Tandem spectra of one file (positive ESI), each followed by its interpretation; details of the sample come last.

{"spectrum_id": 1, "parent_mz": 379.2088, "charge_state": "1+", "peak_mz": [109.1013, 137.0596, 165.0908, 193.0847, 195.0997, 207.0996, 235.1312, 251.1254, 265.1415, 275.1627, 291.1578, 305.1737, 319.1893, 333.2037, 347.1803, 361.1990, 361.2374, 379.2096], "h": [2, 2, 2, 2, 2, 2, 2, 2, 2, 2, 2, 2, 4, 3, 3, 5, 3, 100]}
Ion formula probably C19H32NaO6+. This scan alone may not settle the call. Confidence 0.70. Retention 471 s.

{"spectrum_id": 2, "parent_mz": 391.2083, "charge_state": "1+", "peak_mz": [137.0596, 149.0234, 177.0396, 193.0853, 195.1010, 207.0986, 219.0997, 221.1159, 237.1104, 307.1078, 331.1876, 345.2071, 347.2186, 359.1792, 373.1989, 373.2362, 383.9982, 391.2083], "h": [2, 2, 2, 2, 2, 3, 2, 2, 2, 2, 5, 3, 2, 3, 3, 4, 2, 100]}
Fragment formulas: 347.2186 C19H32NaO4+, 331.1876 C18H28NaO4+, 237.1104 C13H17O4+, 207.0986 C10H16NaO3+, 195.1010 C11H15O3+, 177.0396 C6H9O6+. Ion formula probably C20H32NaO6+. Confidence 0.82. Retention 471 s.

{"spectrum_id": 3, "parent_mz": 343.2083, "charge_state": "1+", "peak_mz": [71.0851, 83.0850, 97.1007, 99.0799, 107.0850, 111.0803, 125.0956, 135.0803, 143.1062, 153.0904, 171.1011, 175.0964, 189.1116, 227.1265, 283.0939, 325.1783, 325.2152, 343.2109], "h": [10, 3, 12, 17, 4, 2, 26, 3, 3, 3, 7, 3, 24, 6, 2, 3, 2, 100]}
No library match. Ranked ion formulas (unconfirmed): C16H32NaO6+ 0.11. Low-mass fragments fit 125.0956 C8H13O+, 107.0850 C8H11+, 99.0799 C6H11O+, 97.1007 C7H13+, 71.0851 C5H11+. Retention 483 s.

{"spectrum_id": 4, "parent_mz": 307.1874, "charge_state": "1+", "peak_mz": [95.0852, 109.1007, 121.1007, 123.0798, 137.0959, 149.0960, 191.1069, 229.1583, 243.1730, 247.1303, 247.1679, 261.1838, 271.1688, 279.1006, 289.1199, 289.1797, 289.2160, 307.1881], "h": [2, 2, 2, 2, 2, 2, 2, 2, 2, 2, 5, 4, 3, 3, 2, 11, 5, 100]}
Ion C16H28NaO4+, likely [M+Na]+ of C16H28O4; structure open. This scan alone may not settle the call. Confidence 0.78. Retention 484 s.

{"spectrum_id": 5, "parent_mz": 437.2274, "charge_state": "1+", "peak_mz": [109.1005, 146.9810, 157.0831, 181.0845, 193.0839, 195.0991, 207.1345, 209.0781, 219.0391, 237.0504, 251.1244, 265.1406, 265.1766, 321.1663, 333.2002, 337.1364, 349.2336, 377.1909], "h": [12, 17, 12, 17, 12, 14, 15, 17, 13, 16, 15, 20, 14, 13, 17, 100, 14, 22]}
Ion formula probably C18H39NaO8P+. This scan alone may not settle the call. Retention 485 s.

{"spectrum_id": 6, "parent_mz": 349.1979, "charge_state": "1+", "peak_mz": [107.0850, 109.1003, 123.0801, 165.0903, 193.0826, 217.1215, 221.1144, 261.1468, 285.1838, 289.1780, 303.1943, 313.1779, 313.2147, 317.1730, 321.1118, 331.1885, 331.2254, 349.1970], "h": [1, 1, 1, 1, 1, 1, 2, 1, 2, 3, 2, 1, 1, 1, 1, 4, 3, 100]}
Fragments: 289.1780 C18H25O3+, 261.1468 C16H21O3+, 221.1144 C11H18NaO3+, 165.0903 C10H13O2+, 123.0801 C8H11O+, 107.0850 C8H11+. Ion formula probably C18H30NaO5+. Confidence 0.59. Retention 487 s.

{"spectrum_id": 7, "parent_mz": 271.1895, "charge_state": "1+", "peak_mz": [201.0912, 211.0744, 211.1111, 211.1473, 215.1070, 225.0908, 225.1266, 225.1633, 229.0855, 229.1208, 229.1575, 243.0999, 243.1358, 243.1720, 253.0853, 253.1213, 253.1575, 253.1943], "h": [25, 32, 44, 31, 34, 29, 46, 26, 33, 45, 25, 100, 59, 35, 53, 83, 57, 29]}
The ion is C15H27O4+. Another ion of the same compound would help confirm this. Retention 487 s.

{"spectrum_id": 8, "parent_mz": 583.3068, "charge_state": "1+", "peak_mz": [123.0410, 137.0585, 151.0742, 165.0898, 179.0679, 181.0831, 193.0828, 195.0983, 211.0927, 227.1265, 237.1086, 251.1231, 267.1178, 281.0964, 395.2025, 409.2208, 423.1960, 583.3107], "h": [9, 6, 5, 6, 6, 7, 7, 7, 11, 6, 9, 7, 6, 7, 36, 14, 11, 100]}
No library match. No confident formula. Retention 487 s.

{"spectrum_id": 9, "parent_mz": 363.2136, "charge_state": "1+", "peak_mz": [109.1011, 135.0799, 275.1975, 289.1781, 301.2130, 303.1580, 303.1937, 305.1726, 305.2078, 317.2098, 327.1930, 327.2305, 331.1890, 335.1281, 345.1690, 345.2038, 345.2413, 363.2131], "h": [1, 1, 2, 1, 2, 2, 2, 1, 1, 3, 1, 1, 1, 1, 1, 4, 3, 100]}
Ion C19H32NaO5+, likely [M+Na]+ of C19H32O5; structure open. This scan alone may not settle the call. Confidence 0.74. Retention 489 s.

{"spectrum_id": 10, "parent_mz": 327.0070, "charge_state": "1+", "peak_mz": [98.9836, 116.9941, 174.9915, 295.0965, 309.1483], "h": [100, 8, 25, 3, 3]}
Ion formula probably C9H19Cl3O4P+. Class: Organic phosphoric acids and derivatives. Confidence 0.88. Retention 490 s.
Chance of each structure for C9H18Cl3O4P [M+H]+: 0.30 Tris(1-chloro-2-propyl)phosphate, CC(CCl)OP(=O)(OC(C)CCl)OC(C)CCl; 0.04 Tris(2-chloropropyl) phosphate, CC(Cl)COP(=O)(OCC(C)Cl)OCC(C)Cl; 0.66 other

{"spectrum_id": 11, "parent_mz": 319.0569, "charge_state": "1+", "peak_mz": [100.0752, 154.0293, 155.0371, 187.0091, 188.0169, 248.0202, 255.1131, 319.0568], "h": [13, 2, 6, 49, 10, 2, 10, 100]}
Main product ions: 255.1131 C10H20N2NaO2S+, 188.0169 C5H11NNaOS2+, 100.0752 C5H10NO+. Ion C10H20N2NaO2S3+, likely [M+Na]+ of C10H20N2O2S3; structure open. Confidence 0.80. Retention 492 s.
Chance of each structure for C10H20N2O2S3 [M+Na]+: 0.20 CCN(CC)C(=O)SSSC(=O)N(CC)CC (in silico); 0.80 other

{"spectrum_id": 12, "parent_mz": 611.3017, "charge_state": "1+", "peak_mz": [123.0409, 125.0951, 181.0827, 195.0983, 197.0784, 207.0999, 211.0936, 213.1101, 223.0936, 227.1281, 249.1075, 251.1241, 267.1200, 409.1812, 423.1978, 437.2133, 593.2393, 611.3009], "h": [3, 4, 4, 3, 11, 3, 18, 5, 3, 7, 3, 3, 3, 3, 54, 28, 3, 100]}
Ion C29H48NaO12+, likely [M+Na]+ of C29H48O12; structure open. This scan alone may not settle the call. Confidence 0.77. Retention 495 s.

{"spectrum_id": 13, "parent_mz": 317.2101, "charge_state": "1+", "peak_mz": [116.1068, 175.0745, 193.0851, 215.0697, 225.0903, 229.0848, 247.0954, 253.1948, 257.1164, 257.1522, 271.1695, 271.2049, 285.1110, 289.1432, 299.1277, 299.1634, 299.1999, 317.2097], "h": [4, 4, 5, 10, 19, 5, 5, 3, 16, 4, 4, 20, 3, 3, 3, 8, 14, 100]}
The ion is C20H29O3+. Retention 496 s.

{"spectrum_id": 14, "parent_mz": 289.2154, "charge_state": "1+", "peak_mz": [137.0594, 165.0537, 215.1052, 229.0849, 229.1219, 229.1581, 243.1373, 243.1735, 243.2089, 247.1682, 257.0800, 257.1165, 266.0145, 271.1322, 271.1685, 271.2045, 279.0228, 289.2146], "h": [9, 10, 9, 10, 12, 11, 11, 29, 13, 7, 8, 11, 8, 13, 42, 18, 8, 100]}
Ion formula probably C19H29O2+. Confidence 0.81. Retention 497 s.

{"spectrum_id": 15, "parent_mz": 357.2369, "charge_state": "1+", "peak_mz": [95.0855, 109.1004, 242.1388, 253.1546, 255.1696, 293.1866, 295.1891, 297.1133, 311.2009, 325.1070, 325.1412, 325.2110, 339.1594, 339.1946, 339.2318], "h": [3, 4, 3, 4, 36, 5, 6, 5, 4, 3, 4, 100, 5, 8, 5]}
The ion is C18H33N2O5+. This scan alone may not settle the call. Confidence 0.95. Retention 499 s.

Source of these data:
Source given for the study: environmental samples
Acquired on: LTQ Orbitrap Elite
Material: sea spray aerosol on filter
Data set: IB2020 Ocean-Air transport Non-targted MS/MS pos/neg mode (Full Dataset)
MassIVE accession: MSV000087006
